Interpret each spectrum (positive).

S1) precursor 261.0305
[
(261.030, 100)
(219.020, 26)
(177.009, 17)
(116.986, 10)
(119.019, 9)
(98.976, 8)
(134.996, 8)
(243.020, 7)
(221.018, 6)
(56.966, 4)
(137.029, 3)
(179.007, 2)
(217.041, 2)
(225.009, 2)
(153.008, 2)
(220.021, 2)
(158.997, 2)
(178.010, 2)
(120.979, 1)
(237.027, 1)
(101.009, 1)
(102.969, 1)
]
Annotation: Neutral losses: H2O to 243.020, C2H2O to 219.020. Energy setting: 27.5.

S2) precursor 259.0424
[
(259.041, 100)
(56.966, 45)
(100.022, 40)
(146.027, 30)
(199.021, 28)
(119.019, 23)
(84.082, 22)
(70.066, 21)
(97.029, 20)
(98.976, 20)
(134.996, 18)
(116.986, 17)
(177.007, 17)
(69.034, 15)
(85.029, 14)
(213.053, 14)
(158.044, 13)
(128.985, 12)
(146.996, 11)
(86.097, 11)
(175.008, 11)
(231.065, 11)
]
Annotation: Neutral losses: C2H4O2 to 199.021. Fragments with one fitting formula: 97.029 C5H5O2+. Energy setting: 27.5.

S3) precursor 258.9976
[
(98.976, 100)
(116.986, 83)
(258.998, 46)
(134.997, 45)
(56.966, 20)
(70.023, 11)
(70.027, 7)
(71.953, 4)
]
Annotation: Reads as inorganic or metal-containing ion. Estimated probability 0.80. Energy setting: 27.5.

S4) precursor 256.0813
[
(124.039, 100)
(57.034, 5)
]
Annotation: [M]+ of C11H14NO6, probably ribosylnicotinic acid, O=C([O-])c1ccc[n+](C2OC(CO)C(O)C2O)c1. Class: Organooxygen compounds. Estimated probability 0.82. Energy setting: 27.5.
Peaks: 57.034: C3H5O+ | 124.039: C6H6NO2+ (*[n+]1cccc(C(=O)[O-])c1)
Possible structures for C11H13NO6 [M]+ (probability): ribosylnicotinic acid, O=C([O-])c1ccc[n+](C2OC(CO)C(O)C2O)c1, p=0.82 | something else, p=0.18

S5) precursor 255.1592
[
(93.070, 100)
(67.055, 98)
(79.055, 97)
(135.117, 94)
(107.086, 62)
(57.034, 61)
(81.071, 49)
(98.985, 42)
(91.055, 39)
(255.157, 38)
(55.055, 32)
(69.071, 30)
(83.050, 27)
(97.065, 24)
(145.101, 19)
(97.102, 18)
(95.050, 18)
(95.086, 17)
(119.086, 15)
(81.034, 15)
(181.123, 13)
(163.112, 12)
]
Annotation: Ion C14H23O4+, likely [M+H]+ of C14H22O4; structure open. Estimated probability 0.72. Energy setting: 27.5.
Peaks: 55.055: C4H7+ | 57.034: C3H5O+ | 67.055: C5H7+ | 69.071: C5H9+ | 79.055: C6H7+ | 81.034: C5H5O+ | 81.071: C6H9+ | 83.050: C5H7O+ | 91.055: C7H7+ | 93.070: C7H9+ | 95.050: C6H7O+ | 95.086: C7H11+ | 97.065: C6H9O+ | 97.102: C7H13+ | 107.086: C8H11+ | 119.086: C9H11+ | 135.117: C10H15+ | 145.101: C11H13+ | 163.112: C11H15O+ | 181.123: C11H17O2+ | 255.157: C14H23O4+ (precursor)

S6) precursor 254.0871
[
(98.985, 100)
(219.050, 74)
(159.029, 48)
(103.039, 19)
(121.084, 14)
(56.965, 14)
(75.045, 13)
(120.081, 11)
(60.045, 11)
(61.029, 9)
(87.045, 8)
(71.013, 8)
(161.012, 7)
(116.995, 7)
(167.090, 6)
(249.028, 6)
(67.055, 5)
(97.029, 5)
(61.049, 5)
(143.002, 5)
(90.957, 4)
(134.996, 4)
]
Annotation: Tentative composition C8H16NO8+. This spectrum alone may not be enough to confirm it. Estimated probability 0.79. Energy setting: 27.5.
Peaks: 61.029: C2H5O2+ | 67.055: C5H7+ | 71.013: C3H3O2+ | 75.045: C3H7O2+ | 87.045: C4H7O2+ | 97.029: C5H5O2+ | 103.039: C4H7O3+ | 159.029: C6H7O5+ | 219.050: C8H11O7+
Possible structures for C8H12O8 [M+NH4]+ (probability): COC(=O)C(O)C(O)(CC(=O)O)C(=O)OC, p=0.08 | COC(=O)C1OC(O)C(O)OC1C(=O)OC (in silico), p=0.03 | something else, p=0.89

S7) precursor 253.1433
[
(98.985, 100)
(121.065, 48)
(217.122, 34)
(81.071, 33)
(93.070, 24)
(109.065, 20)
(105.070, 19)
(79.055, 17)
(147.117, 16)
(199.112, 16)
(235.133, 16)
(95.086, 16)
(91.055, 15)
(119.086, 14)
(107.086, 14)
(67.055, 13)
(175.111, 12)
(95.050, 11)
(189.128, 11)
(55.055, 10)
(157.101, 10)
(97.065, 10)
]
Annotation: Composition C14H21O4+; not identified further. Estimated probability 1.00. Energy setting: 27.5.
Peaks: 55.055: C4H7+ | 67.055: C5H7+ | 79.055: C6H7+ | 81.071: C6H9+ | 91.055: C7H7+ | 93.070: C7H9+ | 95.050: C6H7O+ | 95.086: C7H11+ | 97.065: C6H9O+ | 105.070: C8H9+ | 107.086: C8H11+ | 109.065: C7H9O+ | 119.086: C9H11+ | 121.065: C8H9O+ | 147.117: C11H15+ | 157.101: C12H13+ | 175.111: C12H15O+ | 189.128: C13H17O+ | 199.112: C14H15O+ | 217.122: C14H17O2+ | 235.133: C14H19O3+

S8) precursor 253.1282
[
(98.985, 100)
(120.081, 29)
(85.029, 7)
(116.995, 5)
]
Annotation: Fragments with one fitting formula: 120.081 C8H10N+, 85.029 C4H5O2+. Possible markers: 120.081 (phenylalanine immonium). Energy setting: 27.5.

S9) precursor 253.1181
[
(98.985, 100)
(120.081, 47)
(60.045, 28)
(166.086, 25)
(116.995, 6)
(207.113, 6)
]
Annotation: Composition C12H17N2O4+; not identified further. Some main peaks are unassigned, so the spectrum may be mixed. Energy setting: 27.5.

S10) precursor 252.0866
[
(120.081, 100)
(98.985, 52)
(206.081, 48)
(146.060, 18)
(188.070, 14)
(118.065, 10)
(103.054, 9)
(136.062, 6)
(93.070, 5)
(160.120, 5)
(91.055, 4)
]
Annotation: [M+H]+ of C12H13NO5, probably n-carboxyacetyl-d-phenylalanine, O=C(O)CC(=O)NC(Cc1ccccc1)C(=O)O. Class: Carboxylic acids and derivatives. Estimated probability 0.71. Energy setting: 27.5.
Peaks: 91.055: C7H7+ benzyl/tropylium | 93.070: C7H9+ (*Cc1ccccc1) | 103.054: C8H7+ | 118.065: C8H8N+ | 120.081: C8H10N+ phenylalanine immonium | 146.060: C9H8NO+ | 188.070: C11H10NO2+ | 206.081: C11H12NO3+
Possible structures for C12H13NO5 [M+H]+ (probability): n-carboxyacetyl-d-phenylalanine, O=C(O)CC(=O)NC(Cc1ccccc1)C(=O)O, p=0.71 | something else, p=0.29

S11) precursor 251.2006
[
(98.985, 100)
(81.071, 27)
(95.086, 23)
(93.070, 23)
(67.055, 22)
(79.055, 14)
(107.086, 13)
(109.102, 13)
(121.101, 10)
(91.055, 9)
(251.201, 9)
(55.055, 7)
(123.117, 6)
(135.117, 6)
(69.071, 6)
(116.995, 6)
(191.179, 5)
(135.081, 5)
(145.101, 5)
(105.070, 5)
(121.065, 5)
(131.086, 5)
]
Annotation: Composition C16H27O2+; not identified further. Estimated probability 1.00. Energy setting: 27.5.
Peaks: 55.055: C4H7+ | 67.055: C5H7+ | 69.071: C5H9+ | 79.055: C6H7+ | 81.071: C6H9+ | 91.055: C7H7+ | 93.070: C7H9+ | 95.086: C7H11+ | 105.070: C8H9+ | 107.086: C8H11+ | 109.102: C8H13+ | 121.065: C8H9O+ | 121.101: C9H13+ | 123.117: C9H15+ | 131.086: C10H11+ | 135.081: C9H11O+ | 135.117: C10H15+ | 191.179: C14H23+ | 251.201: C16H27O2+ (precursor)

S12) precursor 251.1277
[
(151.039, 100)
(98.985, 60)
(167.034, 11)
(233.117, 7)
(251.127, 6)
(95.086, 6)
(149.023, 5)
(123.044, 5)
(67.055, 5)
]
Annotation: Ion C14H19O4+, likely [M+H]+ of C14H18O4; structure open. Estimated probability 0.84. Energy setting: 27.5.
Peaks: 67.055: C5H7+ | 95.086: C7H11+ | 123.044: C7H7O2+ | 149.023: C8H5O3+ | 151.039: C8H7O3+ | 167.034: C8H7O4+ | 233.117: C14H17O3+ | 251.127: C14H19O4+ (precursor)

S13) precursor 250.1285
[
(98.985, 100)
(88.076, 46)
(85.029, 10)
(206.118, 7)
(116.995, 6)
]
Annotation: Ion C10H20NO6+, likely [M+H]+ of C10H19NO6; structure open. Some main peaks are unassigned, so the spectrum may be mixed. Energy setting: 27.5.

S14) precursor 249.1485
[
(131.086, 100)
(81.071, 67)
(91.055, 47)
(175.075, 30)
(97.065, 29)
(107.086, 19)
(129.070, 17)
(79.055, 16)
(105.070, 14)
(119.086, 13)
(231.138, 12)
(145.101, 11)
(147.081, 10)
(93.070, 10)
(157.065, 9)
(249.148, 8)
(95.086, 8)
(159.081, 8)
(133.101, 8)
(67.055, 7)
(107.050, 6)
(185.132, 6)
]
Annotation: Ion C15H21O3+, likely [M+H]+ of C15H20O3; structure open. Estimated probability 0.85. Energy setting: 27.5.
Peaks: 67.055: C5H7+ | 79.055: C6H7+ | 81.071: C6H9+ | 91.055: C7H7+ | 93.070: C7H9+ | 95.086: C7H11+ | 97.065: C6H9O+ | 105.070: C8H9+ | 107.050: C7H7O+ | 107.086: C8H11+ | 119.086: C9H11+ | 129.070: C10H9+ | 131.086: C10H11+ | 133.101: C10H13+ | 145.101: C11H13+ | 147.081: C10H11O+ | 159.081: C11H11O+ | 175.075: C11H11O2+ | 185.132: C14H17+ | 231.138: C15H19O2+ | 249.148: C15H21O3+ (precursor)
Possible structures for C15H20O3 [M+H]+ (probability): parthenolide, C=C1C(=O)OC2C1CCC(C)=CCCC1(C)OC21, p=0.16 | reynosin, C=C1C(=O)OC2C1CCC1(C)C(O)CCC(=C)C21, p=0.06 | CC(C=CCC1C(=O)OC2OC21)=CC=CC(C)C, p=0.04 | something else, p=0.74

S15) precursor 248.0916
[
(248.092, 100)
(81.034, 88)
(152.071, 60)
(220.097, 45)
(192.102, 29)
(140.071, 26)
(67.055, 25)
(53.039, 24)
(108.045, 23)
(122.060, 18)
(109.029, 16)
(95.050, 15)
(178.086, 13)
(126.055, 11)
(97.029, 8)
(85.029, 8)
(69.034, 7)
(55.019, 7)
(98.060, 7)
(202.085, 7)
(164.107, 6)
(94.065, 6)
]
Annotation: Ion C13H14NO4+, likely [M+H]+ of C13H13NO4; structure open. Estimated probability 0.84. Energy setting: 27.5.
Peaks: 53.039: C4H5+ | 55.019: C3H3O+ | 67.055: C5H7+ | 69.034: C4H5O+ | 81.034: C5H5O+ | 85.029: C4H5O2+ | 94.065: C6H8N+ | 95.050: C6H7O+ | 97.029: C5H5O2+ | 98.060: C5H8NO+ | 108.045: C6H6NO+ | 109.029: C6H5O2+ | 122.060: C7H8NO+ | 126.055: C6H8NO2+ | 140.071: C7H10NO2+ | 152.071: C8H10NO2+ | 164.107: C10H14NO+ | 178.086: C10H12NO2+ | 192.102: C11H14NO2+ | 220.097: C12H14NO3+ | 248.092: C13H14NO4+ (precursor)

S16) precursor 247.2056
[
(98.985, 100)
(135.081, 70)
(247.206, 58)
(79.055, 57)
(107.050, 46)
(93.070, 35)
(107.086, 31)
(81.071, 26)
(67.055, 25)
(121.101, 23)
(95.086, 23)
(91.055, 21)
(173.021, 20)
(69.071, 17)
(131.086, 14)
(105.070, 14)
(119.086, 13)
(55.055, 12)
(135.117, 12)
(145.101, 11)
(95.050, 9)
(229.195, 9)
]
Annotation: Composition C17H27O+; not identified further. Estimated probability 1.00. Energy setting: 27.5.
Peaks: 55.055: C4H7+ | 67.055: C5H7+ | 69.071: C5H9+ | 79.055: C6H7+ | 81.071: C6H9+ | 91.055: C7H7+ | 93.070: C7H9+ | 95.050: C6H7O+ | 95.086: C7H11+ | 105.070: C8H9+ | 107.050: C7H7O+ | 107.086: C8H11+ | 119.086: C9H11+ | 121.101: C9H13+ | 131.086: C10H11+ | 135.081: C9H11O+ | 135.117: C10H15+ | 145.101: C11H13+ | 229.195: C17H25+ | 247.206: C17H27O+ (precursor)

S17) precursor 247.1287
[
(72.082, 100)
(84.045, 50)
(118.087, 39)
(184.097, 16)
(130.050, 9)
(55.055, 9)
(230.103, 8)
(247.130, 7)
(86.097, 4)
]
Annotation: Tentatively gamma-glutamylvaline, CC(C)C(NC(=O)CCC(N)C(=O)O)C(=O)O (C10H18N2O5, [M+H]+). Class: Carboxylic acids and derivatives. Estimated probability 0.69. Energy setting: 27.5.
Peaks: 55.055: C4H7+ | 72.082: C4H10N+ | 84.045: C4H6NO+ | 86.097: C5H12N+ | 118.087: C5H12NO2+ | 130.050: C5H8NO3+ | 184.097: C9H14NO3+ | 230.103: C10H16NO5+ | 247.130: C10H19N2O5+ (precursor)
Possible structures for C10H18N2O5 [M+H]+ (probability): gamma-glutamylvaline, CC(C)C(NC(=O)CCC(N)C(=O)O)C(=O)O, p=0.69 | 2-amino-5-[[(1S)-1-carboxybutyl]amino]-5-oxopentanoic acid, CCCC(NC(=O)CCC(N)C(=O)O)C(=O)O, p=0.04 | something else, p=0.27

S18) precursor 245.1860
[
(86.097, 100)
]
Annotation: Tentatively Leucylleucine, CC(C)CC(N)C(=O)NC(CC(C)C)C(=O)O or a related isomer (C12H24N2O3, [M+H]+). Class: Carboxylic acids and derivatives. Estimated probability 0.55. Energy setting: 27.5.
Peaks: 86.097: C5H12N+
Possible structures for C12H24N2O3 [M+H]+ (probability): Leucylleucine, CC(C)CC(N)C(=O)NC(CC(C)C)C(=O)O, p=0.55 | H-Leu-Ile-OH, CCC(C)C(NC(=O)C(N)CC(C)C)C(=O)O, p=0.05 | H-Ile-Leu-OH, CCC(C)C(N)C(=O)NC(CC(C)C)C(=O)O, p=0.04 | Isoleucylisoleucine, CCC(C)C(N)C(=O)NC(C(=O)O)C(C)CC, p=0.03 | something else, p=0.33

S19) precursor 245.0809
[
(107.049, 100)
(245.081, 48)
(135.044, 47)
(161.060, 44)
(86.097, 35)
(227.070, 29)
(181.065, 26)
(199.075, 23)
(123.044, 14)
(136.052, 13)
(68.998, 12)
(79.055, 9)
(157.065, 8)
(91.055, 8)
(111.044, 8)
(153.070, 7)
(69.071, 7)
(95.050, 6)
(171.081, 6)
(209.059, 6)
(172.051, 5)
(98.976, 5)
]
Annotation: Neutral losses: H2O to 227.070, CH2O2 to 199.075, CH2O2 + H2O to 181.065. Fragments with one fitting formula: 123.044 C7H7O2+, 111.044 C6H7O2+, 107.049 C7H7O+, 95.050 C6H7O+, 91.055 C7H7+, 86.097 C5H12N+. Possible markers: 86.097 (leucine or isoleucine immonium). Energy setting: 27.5.

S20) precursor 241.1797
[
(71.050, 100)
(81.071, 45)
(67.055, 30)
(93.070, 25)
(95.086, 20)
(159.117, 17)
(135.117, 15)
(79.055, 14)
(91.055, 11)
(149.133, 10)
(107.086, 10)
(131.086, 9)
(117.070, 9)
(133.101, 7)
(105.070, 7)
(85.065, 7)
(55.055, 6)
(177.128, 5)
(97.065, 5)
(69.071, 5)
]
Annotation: Ion C14H25O3+, likely [M+H]+ of C14H24O3; structure open. Estimated probability 0.86. Energy setting: 27.5.
Peaks: 55.055: C4H7+ | 67.055: C5H7+ | 69.071: C5H9+ | 71.050: C4H7O+ | 79.055: C6H7+ | 81.071: C6H9+ | 85.065: C5H9O+ | 91.055: C7H7+ | 93.070: C7H9+ | 95.086: C7H11+ | 97.065: C6H9O+ | 105.070: C8H9+ | 107.086: C8H11+ | 117.070: C9H9+ | 131.086: C10H11+ | 135.117: C10H15+ | 149.133: C11H17+ | 159.117: C12H15+ | 177.128: C12H17O+
Possible structures for C14H24O3 [M+H]+ (probability): methyl 12-methoxydodeca-9,11-dienoate, COC=CC=CCCCCCCCC(=O)OC, p=0.21 | something else, p=0.79

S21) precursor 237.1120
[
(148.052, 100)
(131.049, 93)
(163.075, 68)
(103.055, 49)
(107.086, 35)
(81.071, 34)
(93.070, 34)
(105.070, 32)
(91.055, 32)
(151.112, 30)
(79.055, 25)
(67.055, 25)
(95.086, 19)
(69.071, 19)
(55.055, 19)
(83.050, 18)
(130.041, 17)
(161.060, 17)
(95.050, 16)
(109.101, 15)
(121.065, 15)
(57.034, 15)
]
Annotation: Tentative composition C13H17O4+. This spectrum alone may not be enough to confirm it. Estimated probability 0.84. Energy setting: 27.5.
Peaks: 55.055: C4H7+ | 57.034: C3H5O+ | 67.055: C5H7+ | 69.071: C5H9+ | 79.055: C6H7+ | 81.071: C6H9+ | 83.050: C5H7O+ | 91.055: C7H7+ | 93.070: C7H9+ | 95.050: C6H7O+ | 95.086: C7H11+ | 103.055: C8H7+ | 105.070: C8H9+ | 107.086: C8H11+ | 109.101: C8H13+ | 121.065: C8H9O+ | 130.041: C9H6O+• | 131.049: C9H7O+ | 148.052: C9H8O2+• | 151.112: C10H15O+ | 161.060: C10H9O2+ | 163.075: C10H11O2+
Possible structures for C13H18O5 [M+H-H2O]+ (probability): COc1cc(C=CCO)ccc1OC(CO)CO (in silico), p=0.12 | something else, p=0.88

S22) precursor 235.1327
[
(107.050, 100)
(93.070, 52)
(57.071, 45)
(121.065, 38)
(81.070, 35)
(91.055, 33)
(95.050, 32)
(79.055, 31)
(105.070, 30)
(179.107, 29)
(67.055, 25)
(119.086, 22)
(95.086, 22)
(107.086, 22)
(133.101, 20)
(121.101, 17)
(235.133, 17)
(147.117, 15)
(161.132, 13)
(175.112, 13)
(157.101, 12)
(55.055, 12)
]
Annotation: Ion C14H19O3+, likely [M+H]+ of C14H18O3; structure open. Estimated probability 0.84. Energy setting: 27.5.
Peaks: 55.055: C4H7+ | 57.071: C4H9+ | 67.055: C5H7+ | 79.055: C6H7+ | 81.070: C6H9+ | 91.055: C7H7+ | 93.070: C7H9+ | 95.050: C6H7O+ | 95.086: C7H11+ | 105.070: C8H9+ | 107.050: C7H7O+ | 107.086: C8H11+ | 119.086: C9H11+ | 121.065: C8H9O+ | 121.101: C9H13+ | 133.101: C10H13+ | 147.117: C11H15+ | 157.101: C12H13+ | 161.132: C12H17+ | 175.112: C12H15O+ | 179.107: C11H15O2+ | 235.133: C14H19O3+ (precursor)

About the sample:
Study organism: Morus alba
Acquired on: Q Exactive
Data set: Reference metabolome of Morus alba, several tissues, redundant spectra removed
